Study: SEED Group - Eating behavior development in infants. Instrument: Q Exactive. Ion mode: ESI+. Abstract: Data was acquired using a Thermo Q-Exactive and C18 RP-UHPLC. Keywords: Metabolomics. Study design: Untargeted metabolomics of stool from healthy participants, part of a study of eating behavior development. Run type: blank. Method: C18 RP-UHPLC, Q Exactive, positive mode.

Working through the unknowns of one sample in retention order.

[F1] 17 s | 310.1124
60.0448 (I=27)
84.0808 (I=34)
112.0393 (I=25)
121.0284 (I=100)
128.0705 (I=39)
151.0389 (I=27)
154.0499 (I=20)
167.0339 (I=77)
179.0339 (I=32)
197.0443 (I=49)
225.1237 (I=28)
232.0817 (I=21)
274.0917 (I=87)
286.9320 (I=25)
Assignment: Best ion formula, uncertain: C12H16N5O5+. A better scan would help confirm this. Confidence 0.55.
Annotated peaks: m/z 60.0448 C2H6NO+ | m/z 84.0808 C5H10N+ | m/z 112.0393 C5H6NO2+ (loss of C7H10N4O3) | m/z 121.0284 C7H5O2+ (loss of C5H11N5O3) | m/z 128.0705 C6H10NO2+ (loss of C6H6N4O3) | m/z 151.0389 C8H7O3+ (loss of C4H9N5O2) | m/z 154.0499 C7H8NO3+ (loss of C5H8N4O2) | m/z 167.0339 C8H7O4+ (loss of C4H9N5O) | m/z 179.0339 C9H7O4+ (loss of C3H9N5O) | m/z 197.0443 C9H9O5+ (loss of C3H7N5) | m/z 232.0817 C10H10N5O2+ (loss of C2H6O3)

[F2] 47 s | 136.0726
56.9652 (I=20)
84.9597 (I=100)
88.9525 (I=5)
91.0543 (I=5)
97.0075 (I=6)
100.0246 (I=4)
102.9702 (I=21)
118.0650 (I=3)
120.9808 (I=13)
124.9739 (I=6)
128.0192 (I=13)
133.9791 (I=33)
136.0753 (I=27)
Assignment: Best ion formula, uncertain: C6H11NNaO+. This ion alone may not settle the call. Some main peaks are unassigned, so the spectrum may be mixed.

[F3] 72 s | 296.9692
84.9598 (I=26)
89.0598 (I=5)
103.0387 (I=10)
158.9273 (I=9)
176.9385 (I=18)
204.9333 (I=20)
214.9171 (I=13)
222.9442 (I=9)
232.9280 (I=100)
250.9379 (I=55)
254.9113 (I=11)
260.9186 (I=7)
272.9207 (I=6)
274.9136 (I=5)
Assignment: Likely inorganic or metal-containing ion. Confidence 0.80.

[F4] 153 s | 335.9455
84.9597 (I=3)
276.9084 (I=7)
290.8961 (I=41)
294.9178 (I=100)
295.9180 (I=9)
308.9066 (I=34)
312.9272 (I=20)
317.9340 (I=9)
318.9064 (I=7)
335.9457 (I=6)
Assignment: Likely inorganic or metal-containing ion. Confidence 0.80.

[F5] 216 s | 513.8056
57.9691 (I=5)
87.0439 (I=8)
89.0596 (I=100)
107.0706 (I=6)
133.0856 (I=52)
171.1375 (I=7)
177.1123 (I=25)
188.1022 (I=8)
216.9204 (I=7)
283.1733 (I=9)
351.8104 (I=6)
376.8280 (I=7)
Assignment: Small ions: 107.0706 C4H11O3+, 89.0596 C4H9O2+, 87.0439 C4H7O2+. Commonly read as 89.0596 (polyethylene glycol unit), though other structures fit. No confident formula. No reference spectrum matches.

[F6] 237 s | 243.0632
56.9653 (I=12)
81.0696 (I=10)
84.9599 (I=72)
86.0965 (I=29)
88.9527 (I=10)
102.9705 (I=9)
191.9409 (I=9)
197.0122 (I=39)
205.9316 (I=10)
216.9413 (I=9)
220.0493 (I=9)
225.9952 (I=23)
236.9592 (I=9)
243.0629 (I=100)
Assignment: Small ions: 86.0965 C5H12N+, 81.0696 C6H9+. Commonly read as 86.0965 (leucine or isoleucine immonium), though other structures fit. No confident formula. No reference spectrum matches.

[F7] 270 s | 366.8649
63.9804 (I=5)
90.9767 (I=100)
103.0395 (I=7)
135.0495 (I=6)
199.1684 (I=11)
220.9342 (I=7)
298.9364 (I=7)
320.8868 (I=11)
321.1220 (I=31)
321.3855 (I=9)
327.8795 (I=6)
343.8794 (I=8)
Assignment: Likely inorganic or metal-containing ion. Confidence 0.80.

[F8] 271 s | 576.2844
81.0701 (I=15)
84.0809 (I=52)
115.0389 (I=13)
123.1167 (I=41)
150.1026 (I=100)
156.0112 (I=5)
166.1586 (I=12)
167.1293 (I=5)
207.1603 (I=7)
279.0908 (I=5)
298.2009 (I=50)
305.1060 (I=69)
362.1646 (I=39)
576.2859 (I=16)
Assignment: Small ions: 166.1586 C11H20N+, 150.1026 C8H12N3+, 123.1167 C9H15+, 115.0389 C5H7O3+, 84.0809 C5H10N+, 81.0701 C6H9+. Commonly read as 84.0809 (lysine or pipecolate immonium), though other structures fit. Formula candidates: C36H38N3O4+, score 0.12. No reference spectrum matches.

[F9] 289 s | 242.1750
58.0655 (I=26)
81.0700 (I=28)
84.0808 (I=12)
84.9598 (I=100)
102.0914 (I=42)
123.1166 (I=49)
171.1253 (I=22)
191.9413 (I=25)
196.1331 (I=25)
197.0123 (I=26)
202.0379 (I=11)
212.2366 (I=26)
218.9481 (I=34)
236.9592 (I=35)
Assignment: Best ion formula, uncertain: C13H24NO3+. This spectrum alone may not be enough to confirm it.

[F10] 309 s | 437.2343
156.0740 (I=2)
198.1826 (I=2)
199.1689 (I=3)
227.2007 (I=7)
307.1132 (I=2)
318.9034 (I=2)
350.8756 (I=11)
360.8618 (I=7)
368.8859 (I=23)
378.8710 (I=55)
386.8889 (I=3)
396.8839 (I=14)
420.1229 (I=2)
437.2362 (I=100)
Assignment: The ion is C18H38NaO10+. This ion alone may not settle the call. Some main peaks are unassigned, so the spectrum may be mixed.

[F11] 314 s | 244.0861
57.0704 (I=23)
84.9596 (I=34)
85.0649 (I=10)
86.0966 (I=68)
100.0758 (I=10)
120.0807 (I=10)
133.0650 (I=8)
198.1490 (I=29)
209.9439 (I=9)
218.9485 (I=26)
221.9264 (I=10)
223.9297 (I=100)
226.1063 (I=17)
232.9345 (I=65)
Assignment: Small ions: 120.0807 C8H10N+, 100.0758 C5H10NO+, 86.0966 C5H12N+, 85.0649 C5H9O+, 57.0704 C4H9+. Commonly read as 86.0966 (leucine or isoleucine immonium), though other structures fit. No confident formula. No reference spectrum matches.

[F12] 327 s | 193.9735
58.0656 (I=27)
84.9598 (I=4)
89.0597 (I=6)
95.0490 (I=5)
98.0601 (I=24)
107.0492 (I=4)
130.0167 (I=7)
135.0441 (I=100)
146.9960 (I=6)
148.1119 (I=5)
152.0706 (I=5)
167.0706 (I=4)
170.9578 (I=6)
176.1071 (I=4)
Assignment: No confident formula. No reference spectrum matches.

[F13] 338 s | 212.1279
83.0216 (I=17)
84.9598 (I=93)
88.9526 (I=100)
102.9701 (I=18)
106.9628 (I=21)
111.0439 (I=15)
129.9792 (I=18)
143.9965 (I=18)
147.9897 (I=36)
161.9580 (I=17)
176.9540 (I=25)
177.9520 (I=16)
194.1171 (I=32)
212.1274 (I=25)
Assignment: Best ion formula, uncertain: C11H18NO3+. Some main peaks are unassigned, so the spectrum may be mixed.

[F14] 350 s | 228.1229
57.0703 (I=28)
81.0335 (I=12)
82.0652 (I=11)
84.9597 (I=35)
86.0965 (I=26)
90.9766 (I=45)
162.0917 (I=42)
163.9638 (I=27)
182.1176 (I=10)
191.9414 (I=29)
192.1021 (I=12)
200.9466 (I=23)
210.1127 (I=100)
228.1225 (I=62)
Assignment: Best ion formula, uncertain: C11H18NO4+. Confidence 0.64.
Annotated peaks: m/z 57.0703 C4H9+ (loss of C7H9NO4) | m/z 81.0335 C5H5O+ (loss of C6H13NO3) | m/z 82.0652 C5H8N+ (loss of C6H10O4) | m/z 86.0965 C5H12N+ (loss of C6H6O4) | m/z 162.0917 C10H12NO+ (loss of CH6O3) | m/z 182.1176 C10H16NO2+ (loss of CH2O2) | m/z 192.1021 C11H14NO2+ (loss of 2 H2O) | m/z 210.1127 C11H16NO3+ (loss of H2O) | m/z 228.1225 C11H18NO4+ precursor

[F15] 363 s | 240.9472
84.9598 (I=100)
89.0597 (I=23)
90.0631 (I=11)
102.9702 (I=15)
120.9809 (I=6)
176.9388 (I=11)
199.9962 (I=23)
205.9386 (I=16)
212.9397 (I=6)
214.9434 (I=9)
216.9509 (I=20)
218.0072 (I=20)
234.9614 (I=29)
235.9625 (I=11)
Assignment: Likely inorganic or metal-containing ion. Confidence 0.80.

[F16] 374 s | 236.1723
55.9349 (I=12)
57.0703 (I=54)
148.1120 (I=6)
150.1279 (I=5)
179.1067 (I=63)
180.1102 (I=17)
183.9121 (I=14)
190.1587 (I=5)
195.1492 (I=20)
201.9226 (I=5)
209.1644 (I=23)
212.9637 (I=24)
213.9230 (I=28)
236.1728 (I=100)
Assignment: The ion is C15H23O2+. The selected precursor is its M+1 isotope peak.

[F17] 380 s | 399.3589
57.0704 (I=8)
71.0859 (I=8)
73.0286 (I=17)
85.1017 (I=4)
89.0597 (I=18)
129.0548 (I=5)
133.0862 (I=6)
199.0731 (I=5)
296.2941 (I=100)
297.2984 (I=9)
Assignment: Small ions: 133.0862 C6H13O3+, 89.0597 C4H9O2+, 73.0286 C3H5O2+, 71.0859 C5H11+, 57.0704 C4H9+. Commonly read as 89.0597 (polyethylene glycol unit), though other structures fit. Formula candidates: C23H47N2O3+, score 0.29. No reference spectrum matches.

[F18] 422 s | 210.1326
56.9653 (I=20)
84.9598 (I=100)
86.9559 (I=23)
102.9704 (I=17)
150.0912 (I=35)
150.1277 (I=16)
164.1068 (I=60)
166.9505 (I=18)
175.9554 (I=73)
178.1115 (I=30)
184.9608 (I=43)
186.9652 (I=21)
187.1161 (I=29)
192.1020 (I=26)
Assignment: Small ions: 150.1277 C10H16N+. No confident formula. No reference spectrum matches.
